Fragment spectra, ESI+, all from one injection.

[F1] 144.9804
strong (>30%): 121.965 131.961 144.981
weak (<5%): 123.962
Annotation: Reads as inorganic or metal-containing ion. Confidence 0.80. RT = 529 s

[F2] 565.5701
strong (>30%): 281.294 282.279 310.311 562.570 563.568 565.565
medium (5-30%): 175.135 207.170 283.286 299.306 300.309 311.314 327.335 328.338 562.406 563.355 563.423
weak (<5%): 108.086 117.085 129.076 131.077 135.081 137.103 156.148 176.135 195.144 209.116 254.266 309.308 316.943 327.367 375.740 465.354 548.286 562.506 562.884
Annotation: [M+H]+ of C36H72N2O2; probably N-[2-(hexadecanoylamino)ethyl]octadecanamide, CCCCCCCCCCCCCCCCCC(=O)NCCNC(=O)CCCCCCCCCCCCCCC or a near isomer. RT = 529 s

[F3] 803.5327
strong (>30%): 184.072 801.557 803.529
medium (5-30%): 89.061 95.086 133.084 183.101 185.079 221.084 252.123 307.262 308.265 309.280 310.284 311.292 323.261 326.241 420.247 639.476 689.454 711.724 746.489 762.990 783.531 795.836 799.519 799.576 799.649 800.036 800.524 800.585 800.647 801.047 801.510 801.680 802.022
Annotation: Tentatively the lipid PE 40:9 (C45H72NO8P, [M+NH4]+). RT = 529 s

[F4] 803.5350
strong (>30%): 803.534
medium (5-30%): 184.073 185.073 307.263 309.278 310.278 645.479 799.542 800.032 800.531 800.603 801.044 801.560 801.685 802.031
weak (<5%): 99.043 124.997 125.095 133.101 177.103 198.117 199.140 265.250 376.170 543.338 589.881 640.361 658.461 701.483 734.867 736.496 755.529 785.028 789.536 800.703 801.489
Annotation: Neutral losses: CH4S to 755.529. Low-mass fragments fit 133.101 C10H13+. RT = 532 s

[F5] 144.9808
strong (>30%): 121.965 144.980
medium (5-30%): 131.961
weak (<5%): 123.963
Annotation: Reads as inorganic or metal-containing ion. Confidence 0.80. RT = 534 s

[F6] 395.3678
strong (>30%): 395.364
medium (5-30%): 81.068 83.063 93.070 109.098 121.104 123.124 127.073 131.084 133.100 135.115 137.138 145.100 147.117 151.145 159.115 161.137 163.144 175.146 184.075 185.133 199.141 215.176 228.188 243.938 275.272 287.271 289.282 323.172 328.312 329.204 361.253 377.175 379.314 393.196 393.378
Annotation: Low-mass fragments fit 145.100 C11H13+, 133.100 C10H13+, 93.070 C7H9+. RT = 537 s

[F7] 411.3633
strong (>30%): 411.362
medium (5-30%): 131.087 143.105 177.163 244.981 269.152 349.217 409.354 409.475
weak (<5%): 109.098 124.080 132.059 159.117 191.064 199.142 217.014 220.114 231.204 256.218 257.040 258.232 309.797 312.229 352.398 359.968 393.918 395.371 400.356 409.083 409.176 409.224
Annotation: Ion formula probably C29H47O+. A better scan would help confirm this. RT = 540 s

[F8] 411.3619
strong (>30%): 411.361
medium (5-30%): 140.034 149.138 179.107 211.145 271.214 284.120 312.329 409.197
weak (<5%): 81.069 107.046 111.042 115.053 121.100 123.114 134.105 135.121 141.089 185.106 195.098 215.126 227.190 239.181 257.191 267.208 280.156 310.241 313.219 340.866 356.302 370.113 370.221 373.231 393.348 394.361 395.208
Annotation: Composition C29H47O+; not identified further. A better scan would help confirm this. RT = 540 s

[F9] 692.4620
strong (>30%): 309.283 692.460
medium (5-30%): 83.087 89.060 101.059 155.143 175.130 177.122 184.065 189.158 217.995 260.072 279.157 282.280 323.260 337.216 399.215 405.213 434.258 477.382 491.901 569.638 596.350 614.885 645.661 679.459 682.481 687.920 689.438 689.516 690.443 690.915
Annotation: Low-mass fragments fit 155.143 C10H19O+, 101.059 C5H9O2+, 89.060 C4H9O2+. Commonly read as 89.060 (polyethylene glycol unit), though other structures fit. RT = 543 s

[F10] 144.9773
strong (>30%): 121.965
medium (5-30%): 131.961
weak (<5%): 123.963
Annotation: Reads as inorganic or metal-containing ion. Confidence 0.80. RT = 545 s

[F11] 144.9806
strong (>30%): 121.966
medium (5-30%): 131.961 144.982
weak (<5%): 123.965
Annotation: Reads as inorganic or metal-containing ion. Confidence 0.80. RT = 547 s

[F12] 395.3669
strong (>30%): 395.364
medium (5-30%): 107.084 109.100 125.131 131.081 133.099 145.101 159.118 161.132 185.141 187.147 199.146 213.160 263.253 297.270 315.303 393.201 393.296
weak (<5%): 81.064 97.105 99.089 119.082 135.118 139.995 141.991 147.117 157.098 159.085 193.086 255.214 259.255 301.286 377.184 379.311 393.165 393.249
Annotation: Ion formula probably C29H47+. RT = 547 s

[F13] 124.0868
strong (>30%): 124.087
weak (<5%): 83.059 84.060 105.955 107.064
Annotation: Composition C6H10N3+; not identified further. RT = 549 s

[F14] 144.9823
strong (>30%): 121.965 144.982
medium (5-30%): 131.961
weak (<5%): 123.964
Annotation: Reads as inorganic or metal-containing ion. Confidence 0.80. RT = 560 s

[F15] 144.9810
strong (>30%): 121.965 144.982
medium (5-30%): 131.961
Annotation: Reads as inorganic or metal-containing ion. Confidence 0.80. RT = 561 s

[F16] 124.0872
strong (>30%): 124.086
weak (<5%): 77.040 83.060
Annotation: Composition C6H10N3+; not identified further. A better scan would help confirm this. Confidence 0.98. RT = 561 s.
Peak formulas, by exact mass: 83.060 C4H7N2+ loss of C2H3N; 124.086 C6H10N3+ precursor
